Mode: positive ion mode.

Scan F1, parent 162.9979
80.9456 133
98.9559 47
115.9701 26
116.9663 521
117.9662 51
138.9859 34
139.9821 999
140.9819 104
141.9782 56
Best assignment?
Reads as inorganic or metal-containing ion. Estimated probability 0.80. Retention 1.6 min.

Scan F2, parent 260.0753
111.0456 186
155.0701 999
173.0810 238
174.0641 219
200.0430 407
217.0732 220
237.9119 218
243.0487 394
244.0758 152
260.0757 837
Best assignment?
Likely formula C9H11N5O3 ([M+Na]+, ion C9H11N5NaO3+). A better scan would help confirm this. Estimated probability 0.71. Retention 1.7 min.
Peaks:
- 260.0757: C9H11N5NaO3+ precursor
- 243.0487: C9H8N4NaO3+
- 200.0430: C8H7N3NaO2+
- 174.0641: C7H9N3NaO+
- 173.0810: C7H10N4Na+

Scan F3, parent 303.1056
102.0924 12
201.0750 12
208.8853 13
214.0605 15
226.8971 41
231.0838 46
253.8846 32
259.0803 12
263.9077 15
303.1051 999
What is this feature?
Best ion formula, uncertain: C11H20NaO8+. A better scan would help confirm this. Retention 1.7 min.

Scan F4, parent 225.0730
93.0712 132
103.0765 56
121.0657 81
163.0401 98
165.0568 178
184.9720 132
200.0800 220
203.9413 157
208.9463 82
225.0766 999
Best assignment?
Small ions: 103.0765 C5H11O2+. No formula scored well. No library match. Retention 1.7 min.

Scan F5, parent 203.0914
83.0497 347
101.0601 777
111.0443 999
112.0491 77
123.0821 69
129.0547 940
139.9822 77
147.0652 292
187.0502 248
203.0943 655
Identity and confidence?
Tentative formulas, best first: C9H15O5+ 0.94. The first would be C9H14O5 as [M+H]+. Under C9H15O5+: peaks explained: 147.0652 C6H11O4+, 129.0547 C6H9O3+, 111.0443 C6H7O2+, 101.0601 C5H9O2+, 83.0497 C5H7O+. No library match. Retention 1.7 min.

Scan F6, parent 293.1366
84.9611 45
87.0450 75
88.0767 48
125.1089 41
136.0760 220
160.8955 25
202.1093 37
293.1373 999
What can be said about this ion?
Likely formula C15H18N4O ([M+Na]+, ion C15H18N4NaO+). Another ion of the same compound would help confirm this. Estimated probability 0.72. Retention 1.7 min.
Peaks:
- 293.1373: C15H18N4NaO+ precursor
- 202.1093: C10H15N2NaO+•
- 136.0760: C8H10NO+
- 88.0767: C4H10NO+

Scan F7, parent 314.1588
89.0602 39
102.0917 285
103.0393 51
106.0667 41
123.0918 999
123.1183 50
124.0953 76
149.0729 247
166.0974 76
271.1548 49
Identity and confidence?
Best ion formula, uncertain: C15H24NO6+. The call may need more than this one scan. Some main peaks are unassigned, so the spectrum may be mixed. Retention 1.6 min.

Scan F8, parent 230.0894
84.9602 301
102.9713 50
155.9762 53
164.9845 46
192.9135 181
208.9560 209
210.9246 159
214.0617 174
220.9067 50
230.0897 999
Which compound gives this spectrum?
Ion formula C10H13N3NaO2+; adduct and structure open. Another ion of the same compound would help confirm this. Retention 1.6 min.

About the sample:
Species: Homo sapiens
Acquired on: Q Exactive
Study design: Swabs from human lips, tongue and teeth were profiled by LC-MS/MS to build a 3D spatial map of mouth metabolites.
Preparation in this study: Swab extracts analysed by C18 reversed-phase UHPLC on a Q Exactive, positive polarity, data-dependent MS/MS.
Method: C18 RP-UHPLC, Q Exactive, positive mode
Material: mouth swab
Study: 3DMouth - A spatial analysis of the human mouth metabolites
Keywords: Human, Swab, Mouth, Teeth
